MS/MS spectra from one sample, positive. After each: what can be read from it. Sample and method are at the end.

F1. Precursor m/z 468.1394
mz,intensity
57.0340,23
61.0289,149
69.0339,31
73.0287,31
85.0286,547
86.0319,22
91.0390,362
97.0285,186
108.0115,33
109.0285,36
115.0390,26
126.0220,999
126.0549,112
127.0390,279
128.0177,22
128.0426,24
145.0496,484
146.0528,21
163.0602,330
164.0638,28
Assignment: By mass alone: 163.0602 C6H11O5+, 145.0496 C6H9O4+, 127.0390 C6H7O3+, 126.0549 C6H8NO2+, 97.0285 C5H5O2+, 91.0390 C3H7O3+, 85.0286 C4H5O2+, 61.0289 C2H5O2+. Often a marker: 163.0602 (hexose oxonium); isomers are possible. No confident formula. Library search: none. Observed at 18 s.

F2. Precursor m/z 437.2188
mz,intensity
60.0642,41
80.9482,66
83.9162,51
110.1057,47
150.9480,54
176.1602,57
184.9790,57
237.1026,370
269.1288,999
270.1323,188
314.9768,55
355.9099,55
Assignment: Tentative formulas, best first: C24H29N4O4+ (49% of fragment height). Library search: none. Observed at 234 s.

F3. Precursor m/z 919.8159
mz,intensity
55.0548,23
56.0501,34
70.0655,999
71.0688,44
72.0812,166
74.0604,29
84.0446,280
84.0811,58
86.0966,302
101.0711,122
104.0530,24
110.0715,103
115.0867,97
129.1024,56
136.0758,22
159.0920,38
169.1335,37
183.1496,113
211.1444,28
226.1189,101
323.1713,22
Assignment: By mass alone: 129.1024 C6H13N2O+, 115.0867 C5H11N2O+, 110.0715 C5H8N3+, 101.0711 C4H9N2O+, 86.0966 C5H12N+, 84.0811 C5H10N+, 84.0446 C4H6NO+, 72.0812 C4H10N+, 70.0655 C4H8N+. Often a marker: 86.0966 (leucine or isoleucine immonium), 84.0446 (glutamate or glutamine fragment), 70.0655 (proline immonium); isomers are possible. No confident formula. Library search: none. Observed at 254 s.

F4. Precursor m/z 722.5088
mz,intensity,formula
57.0704,106,C4H9+
67.0547,253,C5H7+
69.0339,110,C4H5O+
69.0703,118,C5H9+
71.0859,105,C5H11+
74.0967,87,C4H12N+
79.0544,126,C6H7+
81.0701,287,C6H9+
86.0966,131,C5H12N+
93.0700,138,C7H9+
95.0856,210,C7H11+
109.1011,121,C8H13+
120.9662,526,
121.1013,120,C9H13+
124.9998,97,
164.0082,355,C2H8NNaO4P+
184.0735,999,
185.0768,193,
204.9948,83,
354.4096,87,C24H52N+
371.8133,74,
579.7510,74,
Assignment: Best ion formula, uncertain: C39H74NNaO7P+. (p = 0.84). Observed at 407 s.

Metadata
Organism: Homo sapiens
Acquired on: Q Exactive
Study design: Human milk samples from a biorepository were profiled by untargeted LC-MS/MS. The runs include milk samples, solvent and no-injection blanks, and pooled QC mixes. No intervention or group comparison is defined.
Sample metadata: material: human milk
Keywords: Human milk, Breastmilk
